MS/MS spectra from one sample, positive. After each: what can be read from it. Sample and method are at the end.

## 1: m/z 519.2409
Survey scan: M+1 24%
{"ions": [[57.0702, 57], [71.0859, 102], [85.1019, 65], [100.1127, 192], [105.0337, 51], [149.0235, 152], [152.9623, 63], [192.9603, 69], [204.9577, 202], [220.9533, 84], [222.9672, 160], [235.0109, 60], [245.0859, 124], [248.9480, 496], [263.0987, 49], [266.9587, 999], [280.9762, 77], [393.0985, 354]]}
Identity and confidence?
Fragments with one fitting formula: 100.1127 C6H14N+, 71.0859 C5H11+, 57.0702 C4H9+. Formula: undetermined. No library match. Elutes at 1037 s. Energy setting: 32.

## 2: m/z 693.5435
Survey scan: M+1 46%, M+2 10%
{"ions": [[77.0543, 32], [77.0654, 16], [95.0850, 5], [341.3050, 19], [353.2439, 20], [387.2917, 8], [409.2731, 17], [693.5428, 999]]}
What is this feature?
Ion formula probably C43H74NaO5+. This scan alone may not settle the call. Elutes at 1040 s. Energy setting: 32.

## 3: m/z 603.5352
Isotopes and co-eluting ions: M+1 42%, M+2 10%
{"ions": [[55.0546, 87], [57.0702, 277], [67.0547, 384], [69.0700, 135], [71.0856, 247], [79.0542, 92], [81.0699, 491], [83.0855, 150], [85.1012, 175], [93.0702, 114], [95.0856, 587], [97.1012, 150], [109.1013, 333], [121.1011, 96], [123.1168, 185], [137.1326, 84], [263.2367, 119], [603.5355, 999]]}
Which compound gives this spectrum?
Ion formula probably C39H71O4+. Estimated probability 0.81. Elutes at 1032 s. Energy setting: 32.

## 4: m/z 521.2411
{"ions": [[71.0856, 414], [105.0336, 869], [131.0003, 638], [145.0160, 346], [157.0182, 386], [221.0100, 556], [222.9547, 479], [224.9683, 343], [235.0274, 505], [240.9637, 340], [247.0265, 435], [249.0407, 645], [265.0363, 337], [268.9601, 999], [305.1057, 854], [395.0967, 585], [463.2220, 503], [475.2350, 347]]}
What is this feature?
Losses from the precursor: CH2O2 to 475.2350. Fragments with one fitting formula: 71.0856 C5H11+. Formula: undetermined. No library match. Elutes at 1035 s. Energy setting: 32.

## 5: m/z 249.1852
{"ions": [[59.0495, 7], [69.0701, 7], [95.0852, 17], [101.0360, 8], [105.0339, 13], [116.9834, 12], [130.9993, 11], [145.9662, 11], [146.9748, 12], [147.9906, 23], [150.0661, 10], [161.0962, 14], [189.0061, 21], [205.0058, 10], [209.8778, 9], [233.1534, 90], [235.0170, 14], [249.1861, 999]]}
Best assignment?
Composition C16H25O2+; not identified further. This scan alone may not settle the call. Estimated probability 0.92. The spectrum may be mixed. Elutes at 1039 s. Energy setting: 32.

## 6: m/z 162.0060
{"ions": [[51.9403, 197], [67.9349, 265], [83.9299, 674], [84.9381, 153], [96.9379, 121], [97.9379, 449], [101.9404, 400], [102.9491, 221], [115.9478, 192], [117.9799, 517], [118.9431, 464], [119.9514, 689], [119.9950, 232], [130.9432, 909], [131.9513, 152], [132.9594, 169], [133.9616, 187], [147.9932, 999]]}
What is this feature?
Likely inorganic or metal-containing ion. Estimated probability 0.80. The spectrum may be mixed. Elutes at 1036 s. Energy setting: 32.

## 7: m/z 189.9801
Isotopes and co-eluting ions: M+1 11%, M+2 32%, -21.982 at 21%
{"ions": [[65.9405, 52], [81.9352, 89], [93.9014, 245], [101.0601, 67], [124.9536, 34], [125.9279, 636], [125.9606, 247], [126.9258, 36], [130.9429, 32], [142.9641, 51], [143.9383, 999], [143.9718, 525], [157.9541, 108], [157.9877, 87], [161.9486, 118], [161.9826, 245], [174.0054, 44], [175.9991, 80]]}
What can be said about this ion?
Likely inorganic or metal-containing ion. Estimated probability 0.80. Elutes at 1036 s. Energy setting: 32.

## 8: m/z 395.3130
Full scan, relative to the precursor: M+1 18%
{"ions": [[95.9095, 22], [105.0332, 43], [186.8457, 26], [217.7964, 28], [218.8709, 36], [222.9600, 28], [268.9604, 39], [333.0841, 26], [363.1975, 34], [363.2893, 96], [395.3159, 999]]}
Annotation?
Ion formula probably C22H44NaO4+. Elutes at 1033 s. Energy setting: 32.

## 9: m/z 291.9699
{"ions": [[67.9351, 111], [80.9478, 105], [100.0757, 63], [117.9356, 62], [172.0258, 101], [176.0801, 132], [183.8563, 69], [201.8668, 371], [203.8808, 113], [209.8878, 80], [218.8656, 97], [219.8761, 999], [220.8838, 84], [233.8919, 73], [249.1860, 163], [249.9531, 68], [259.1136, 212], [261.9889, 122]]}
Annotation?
Likely inorganic or metal-containing ion. Estimated probability 0.80. Elutes at 1039 s. Energy setting: 32.

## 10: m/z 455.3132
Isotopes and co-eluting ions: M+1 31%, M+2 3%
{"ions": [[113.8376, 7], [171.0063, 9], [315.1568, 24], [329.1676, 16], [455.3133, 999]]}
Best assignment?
Tentatively 1-O-decyl 2-O-(7-methyloctyl) benzene-1,2-dicarboxylate, CCCCCCCCCCOC(=O)c1ccccc1C(=O)OCCCCCCC(C)C or a related isomer (C27H44O4, [M+Na]+). Likely class: Benzene and substituted derivatives. Estimated probability 0.51. Elutes at 1040 s. Energy setting: 32.
Ranked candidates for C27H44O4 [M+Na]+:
- 2-O-decyl 1-O-nonyl benzene-1,2-dicarboxylate, CCCCCCCCCCOC(=O)c1ccccc1C(=O)OCCCCCCCCC (29%)
- CC(C)CCCCCCCOC(=O)c1ccccc1C(=O)OCCCCCCC(C)C (9%)
- 2-O-(8-methylnonyl) 1-O-nonyl benzene-1,2-dicarboxylate, CCCCCCCCCOC(=O)c1ccccc1C(=O)OCCCCCCCC(C)C (8%)
- 1-O-decyl 2-O-(7-methyloctyl) benzene-1,2-dicarboxylate, CCCCCCCCCCOC(=O)c1ccccc1C(=O)OCCCCCCC(C)C (5%)
- something else (49%)

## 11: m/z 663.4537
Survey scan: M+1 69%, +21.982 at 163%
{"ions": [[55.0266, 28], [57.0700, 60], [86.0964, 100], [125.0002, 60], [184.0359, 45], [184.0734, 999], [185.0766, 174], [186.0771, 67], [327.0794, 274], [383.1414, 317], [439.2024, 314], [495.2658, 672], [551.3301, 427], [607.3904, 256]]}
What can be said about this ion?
Losses from the precursor: C4H8 to 607.3904. Fragments with one fitting formula: 86.0964 C5H12N+, 57.0700 C4H9+. Formula: undetermined. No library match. Elutes at 1036 s. Energy setting: 32.

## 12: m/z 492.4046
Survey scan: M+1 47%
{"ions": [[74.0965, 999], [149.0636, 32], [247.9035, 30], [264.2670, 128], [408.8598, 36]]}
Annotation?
Fragments with one fitting formula: 74.0965 C4H12N+. Candidate ion formulas, none certain: C30H54NO4+ (53% of fragment height). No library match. Elutes at 1035 s. Energy setting: 32.

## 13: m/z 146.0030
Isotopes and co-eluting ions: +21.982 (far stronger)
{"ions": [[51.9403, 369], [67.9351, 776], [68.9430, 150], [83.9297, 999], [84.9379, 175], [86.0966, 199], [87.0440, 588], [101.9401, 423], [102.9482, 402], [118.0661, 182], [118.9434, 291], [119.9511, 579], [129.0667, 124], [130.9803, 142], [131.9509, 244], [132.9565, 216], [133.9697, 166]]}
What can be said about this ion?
Likely inorganic or metal-containing ion. Estimated probability 0.80. Elutes at 1036 s. Energy setting: 32.

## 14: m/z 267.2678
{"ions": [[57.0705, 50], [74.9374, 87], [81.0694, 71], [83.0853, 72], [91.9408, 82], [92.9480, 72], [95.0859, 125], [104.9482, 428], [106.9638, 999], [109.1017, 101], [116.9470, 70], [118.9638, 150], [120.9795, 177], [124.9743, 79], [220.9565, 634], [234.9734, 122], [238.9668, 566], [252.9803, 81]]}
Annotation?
Ion formula probably C18H35O+. Some main peaks are unassigned, so the spectrum may be mixed. The spectrum may be mixed. Elutes at 1035 s. Energy setting: 32.

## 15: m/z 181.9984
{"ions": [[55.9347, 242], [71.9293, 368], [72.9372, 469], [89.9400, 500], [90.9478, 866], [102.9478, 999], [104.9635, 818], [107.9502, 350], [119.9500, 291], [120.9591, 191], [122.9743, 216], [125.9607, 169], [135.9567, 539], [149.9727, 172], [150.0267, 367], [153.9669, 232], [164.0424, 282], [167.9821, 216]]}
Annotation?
Likely inorganic or metal-containing ion. Estimated probability 0.80. The spectrum may be mixed. Elutes at 1036 s. Energy setting: 32.

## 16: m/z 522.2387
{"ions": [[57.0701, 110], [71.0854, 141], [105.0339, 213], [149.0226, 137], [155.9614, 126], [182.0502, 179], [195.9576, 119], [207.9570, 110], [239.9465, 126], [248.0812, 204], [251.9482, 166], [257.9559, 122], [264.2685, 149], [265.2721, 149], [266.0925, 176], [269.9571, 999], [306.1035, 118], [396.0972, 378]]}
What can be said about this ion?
Fragments with one fitting formula: 71.0854 C5H11+, 57.0701 C4H9+. Formula: undetermined. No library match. Elutes at 1040 s. Energy setting: 32.

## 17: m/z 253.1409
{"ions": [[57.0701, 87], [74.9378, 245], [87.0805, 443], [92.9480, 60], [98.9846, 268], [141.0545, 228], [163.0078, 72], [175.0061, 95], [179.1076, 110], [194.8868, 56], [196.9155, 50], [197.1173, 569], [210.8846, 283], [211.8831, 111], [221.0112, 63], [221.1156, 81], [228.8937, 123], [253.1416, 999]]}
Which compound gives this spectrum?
Ion formula probably C12H22NaO4+. The call may need more than this one scan. Estimated probability 0.72. The spectrum may be mixed. Elutes at 1038 s. Energy setting: 32.

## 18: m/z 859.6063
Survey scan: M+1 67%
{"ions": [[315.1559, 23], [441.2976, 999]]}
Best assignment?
Composition C52H84NaO8+; not identified further. Likely class: Benzene and substituted derivatives. Estimated probability 0.97. Elutes at 1037 s. Energy setting: 32.

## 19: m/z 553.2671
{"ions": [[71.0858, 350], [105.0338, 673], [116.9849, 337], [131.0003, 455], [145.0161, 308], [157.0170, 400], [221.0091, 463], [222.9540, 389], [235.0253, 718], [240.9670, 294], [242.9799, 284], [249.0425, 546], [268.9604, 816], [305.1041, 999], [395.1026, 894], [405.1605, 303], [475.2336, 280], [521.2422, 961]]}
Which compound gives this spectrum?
Losses from the precursor: CH4O to 521.2422. Fragments with one fitting formula: 71.0858 C5H11+. Formula: undetermined. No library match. The spectrum may be mixed. Elutes at 1038 s. Energy setting: 32.

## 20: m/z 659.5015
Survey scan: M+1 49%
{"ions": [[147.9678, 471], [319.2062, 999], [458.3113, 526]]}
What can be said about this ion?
Composition C39H72KO5+; not identified further. Another ion of the same compound would help confirm this. Elutes at 1034 s. Energy setting: 32.

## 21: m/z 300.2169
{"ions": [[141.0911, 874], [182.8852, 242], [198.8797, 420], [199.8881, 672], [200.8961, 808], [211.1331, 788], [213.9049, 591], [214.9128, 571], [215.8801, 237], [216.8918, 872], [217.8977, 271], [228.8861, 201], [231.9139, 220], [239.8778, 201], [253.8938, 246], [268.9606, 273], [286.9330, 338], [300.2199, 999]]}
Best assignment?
Fragments with one fitting formula: 141.0911 C8H13O2+. Formula: undetermined. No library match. The spectrum may be mixed. Elutes at 1039 s. Energy setting: 32.

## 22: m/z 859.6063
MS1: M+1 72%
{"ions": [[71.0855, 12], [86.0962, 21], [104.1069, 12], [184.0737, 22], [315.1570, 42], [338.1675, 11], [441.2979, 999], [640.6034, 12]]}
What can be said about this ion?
Ion formula probably C52H84NaO8+. Likely class: Benzene and substituted derivatives. Estimated probability 0.86. Elutes at 1032 s. Energy setting: 32.

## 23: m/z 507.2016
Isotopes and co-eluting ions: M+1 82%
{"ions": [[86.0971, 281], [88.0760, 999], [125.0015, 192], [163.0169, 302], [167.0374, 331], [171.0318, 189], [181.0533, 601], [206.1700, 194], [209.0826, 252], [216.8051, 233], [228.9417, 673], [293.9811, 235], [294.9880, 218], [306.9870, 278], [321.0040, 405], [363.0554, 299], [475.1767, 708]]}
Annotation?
Losses from the precursor: CH4O to 475.1767. Fragments with one fitting formula: 88.0760 C4H10NO+, 86.0971 C5H12N+. Commonly read as 86.0971 (leucine or isoleucine immonium), though other structures fit. Formula: undetermined. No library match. Elutes at 1036 s. Energy setting: 32.

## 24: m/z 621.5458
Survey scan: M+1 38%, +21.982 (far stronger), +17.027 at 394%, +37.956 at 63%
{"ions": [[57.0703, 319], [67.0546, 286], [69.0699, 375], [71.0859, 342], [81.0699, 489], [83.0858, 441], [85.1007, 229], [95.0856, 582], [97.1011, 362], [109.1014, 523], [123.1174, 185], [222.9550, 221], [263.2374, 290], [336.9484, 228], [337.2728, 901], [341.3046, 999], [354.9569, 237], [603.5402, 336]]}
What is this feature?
Ion formula probably C39H73O5+. Elutes at 1034 s. Energy setting: 32.

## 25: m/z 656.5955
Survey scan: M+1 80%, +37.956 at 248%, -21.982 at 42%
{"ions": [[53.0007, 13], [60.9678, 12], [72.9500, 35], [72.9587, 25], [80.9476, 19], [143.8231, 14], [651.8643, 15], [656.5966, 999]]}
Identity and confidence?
Likely inorganic or metal-containing ion. Estimated probability 0.65. Elutes at 1038 s. Energy setting: 32.

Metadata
Instrument: Thermo Q Exactive HF-X Orbitrap
Sample metadata: run type: pooled QC; chromatography: Reversed phase; Acquity UPLC HSS T3 C18 (100 x 2.1mm, 1.8um); material: Seminal plasma
Title: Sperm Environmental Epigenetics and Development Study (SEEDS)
